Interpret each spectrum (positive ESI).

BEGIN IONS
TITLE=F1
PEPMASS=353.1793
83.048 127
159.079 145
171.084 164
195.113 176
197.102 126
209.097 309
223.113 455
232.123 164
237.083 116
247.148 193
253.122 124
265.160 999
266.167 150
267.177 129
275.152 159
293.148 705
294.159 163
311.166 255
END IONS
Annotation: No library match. No confident formula. Precursor loses C2H2O to 311.166, C3H2O3 to 267.177. Retention time: 164 s.

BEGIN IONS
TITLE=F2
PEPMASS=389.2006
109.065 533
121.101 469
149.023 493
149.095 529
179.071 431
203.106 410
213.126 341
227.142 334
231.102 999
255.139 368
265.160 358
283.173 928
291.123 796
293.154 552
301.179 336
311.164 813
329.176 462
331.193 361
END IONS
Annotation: Likely formula C22H28O6 ([M+H]+, ion C22H29O6+). A better scan would help confirm this. Estimated probability 0.73. Retention time: 176 s.
Assigned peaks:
109.065 C7H9O+
121.101 C9H13+
149.023 C8H5O3+
149.095 C10H13O+
179.071 C10H11O3+
203.106 C13H15O2+
213.126 C15H17O+
227.142 C16H19O+
231.102 C14H15O3+
255.139 C17H19O2+
265.160 C19H21O+
291.123 C16H19O5+
293.154 C20H21O2+
301.179 C19H25O3+
311.164 C20H23O3+
329.176 C20H25O4+
331.193 C20H27O4+

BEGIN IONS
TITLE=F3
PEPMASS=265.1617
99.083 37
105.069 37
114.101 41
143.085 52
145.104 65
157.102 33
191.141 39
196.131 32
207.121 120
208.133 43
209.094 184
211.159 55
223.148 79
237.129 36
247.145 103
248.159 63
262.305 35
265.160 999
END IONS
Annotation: Best ion formula, uncertain: C19H21O+. May be an in-source fragment. Retention time: 182 s.

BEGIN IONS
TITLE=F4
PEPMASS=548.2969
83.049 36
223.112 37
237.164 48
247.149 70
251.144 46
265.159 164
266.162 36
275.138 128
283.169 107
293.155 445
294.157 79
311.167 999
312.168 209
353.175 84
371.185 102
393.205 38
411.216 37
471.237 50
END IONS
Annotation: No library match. Ranked ion formulas (unconfirmed): C26H47NO9P+ (100% of fragment height). Retention time: 170 s.

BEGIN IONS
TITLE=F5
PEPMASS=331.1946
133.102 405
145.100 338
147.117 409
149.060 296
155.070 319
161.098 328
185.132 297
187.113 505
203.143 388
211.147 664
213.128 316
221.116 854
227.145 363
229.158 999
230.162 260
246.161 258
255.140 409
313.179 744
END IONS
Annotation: Best ion formula, uncertain: C20H27O4+. Estimated probability 0.80. Retention time: 164 s.
Assigned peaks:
133.102 C10H13+
145.100 C11H13+
147.117 C11H15+
149.060 C9H9O2+
155.070 C8H11O3+
185.132 C14H17+
187.113 C13H15O+
203.143 C14H19O+
211.147 C16H19+
213.128 C15H17O+
221.116 C13H17O3+
227.145 C16H19O+
229.158 C16H21O+
255.140 C17H19O2+

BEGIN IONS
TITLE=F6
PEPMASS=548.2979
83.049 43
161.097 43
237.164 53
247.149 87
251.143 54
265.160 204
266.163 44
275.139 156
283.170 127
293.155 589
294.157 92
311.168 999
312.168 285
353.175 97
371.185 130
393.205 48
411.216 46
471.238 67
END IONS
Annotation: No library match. Ranked ion formulas (unconfirmed): C26H47NO9P+ (100% of fragment height); C33H42NO6+ (97% of fragment height). Retention time: 182 s.

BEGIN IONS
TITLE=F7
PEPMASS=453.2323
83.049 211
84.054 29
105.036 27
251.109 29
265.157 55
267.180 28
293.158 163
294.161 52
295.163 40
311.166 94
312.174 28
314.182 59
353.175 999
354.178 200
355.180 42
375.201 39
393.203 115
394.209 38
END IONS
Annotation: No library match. Ranked ion formulas (unconfirmed): C25H33N4O2S+ (100% of fragment height). Retention time: 182 s.

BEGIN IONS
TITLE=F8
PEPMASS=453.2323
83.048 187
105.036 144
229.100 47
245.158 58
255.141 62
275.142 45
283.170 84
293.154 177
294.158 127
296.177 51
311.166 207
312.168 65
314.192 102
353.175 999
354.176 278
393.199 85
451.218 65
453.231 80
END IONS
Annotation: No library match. Ranked ion formulas (unconfirmed): C25H33N4O2S+ (100% of fragment height). Retention time: 165 s.

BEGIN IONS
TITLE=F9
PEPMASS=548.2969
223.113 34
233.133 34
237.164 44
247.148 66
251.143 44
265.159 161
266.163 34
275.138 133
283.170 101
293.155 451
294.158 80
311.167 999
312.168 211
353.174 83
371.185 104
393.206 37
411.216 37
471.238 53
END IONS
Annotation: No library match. Ranked ion formulas (unconfirmed): C26H47NO9P+ (100% of fragment height). Retention time: 169 s.

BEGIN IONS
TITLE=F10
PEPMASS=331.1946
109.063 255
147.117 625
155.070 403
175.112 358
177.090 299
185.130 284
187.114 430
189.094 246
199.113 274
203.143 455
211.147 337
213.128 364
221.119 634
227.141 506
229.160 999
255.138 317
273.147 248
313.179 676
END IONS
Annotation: Best ion formula, uncertain: C20H27O4+. Estimated probability 0.80. Retention time: 162 s.
Assigned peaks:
109.063 C7H9O+
147.117 C11H15+
155.070 C8H11O3+
175.112 C12H15O+
177.090 C11H13O2+
185.130 C14H17+
199.113 C14H15O+
203.143 C14H19O+
211.147 C16H19+
213.128 C15H17O+
221.119 C13H17O3+
227.141 C16H19O+
229.160 C16H21O+
255.138 C17H19O2+
273.147 C17H21O3+

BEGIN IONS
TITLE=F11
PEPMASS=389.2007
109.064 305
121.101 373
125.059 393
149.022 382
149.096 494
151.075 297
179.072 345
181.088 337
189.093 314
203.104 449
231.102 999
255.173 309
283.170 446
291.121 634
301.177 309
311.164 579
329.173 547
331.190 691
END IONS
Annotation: Likely formula C22H28O6 ([M+H]+, ion C22H29O6+). Estimated probability 0.74. Retention time: 174 s.
Assigned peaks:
109.064 C7H9O+
121.101 C9H13+
125.059 C7H9O2+
149.022 C8H5O3+
149.096 C10H13O+
151.075 C9H11O2+
179.072 C10H11O3+
203.104 C13H15O2+
231.102 C14H15O3+
255.173 C18H23O+
283.170 C19H23O2+
291.121 C16H19O5+
301.177 C19H25O3+
311.164 C20H23O3+
329.173 C20H25O4+
331.190 C20H27O4+

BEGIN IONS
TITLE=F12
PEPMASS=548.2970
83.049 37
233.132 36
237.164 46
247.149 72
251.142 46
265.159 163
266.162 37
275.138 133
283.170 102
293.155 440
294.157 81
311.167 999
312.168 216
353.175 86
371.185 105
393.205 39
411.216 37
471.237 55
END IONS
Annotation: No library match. Ranked ion formulas (unconfirmed): C26H47NO9P+ (100% of fragment height). Retention time: 168 s.

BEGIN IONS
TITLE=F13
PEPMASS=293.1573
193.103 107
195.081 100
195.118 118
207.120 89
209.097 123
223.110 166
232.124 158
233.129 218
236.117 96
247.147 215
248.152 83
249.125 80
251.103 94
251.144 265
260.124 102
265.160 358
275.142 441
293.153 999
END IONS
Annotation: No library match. No confident formula. Precursor loses CO to 265.160. Retention time: 177 s.

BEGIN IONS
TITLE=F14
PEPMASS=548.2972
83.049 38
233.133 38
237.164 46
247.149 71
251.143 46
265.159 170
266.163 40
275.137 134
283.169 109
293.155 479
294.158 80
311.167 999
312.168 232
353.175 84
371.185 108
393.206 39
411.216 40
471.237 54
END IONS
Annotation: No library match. Ranked ion formulas (unconfirmed): C26H47NO9P+ (100% of fragment height). Retention time: 172 s.

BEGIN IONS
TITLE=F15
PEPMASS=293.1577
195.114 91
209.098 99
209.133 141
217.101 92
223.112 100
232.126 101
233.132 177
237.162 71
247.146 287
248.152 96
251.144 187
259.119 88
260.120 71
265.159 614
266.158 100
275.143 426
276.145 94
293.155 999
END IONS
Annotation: The ion is C13H25O7+. May be an in-source fragment. Retention time: 179 s.

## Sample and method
Sample origin: Euphorbia abdelkuri
MS platform: Maxis II q-TOF
Preparation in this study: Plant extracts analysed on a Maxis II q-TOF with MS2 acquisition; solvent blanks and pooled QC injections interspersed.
Data set: Various plant parts
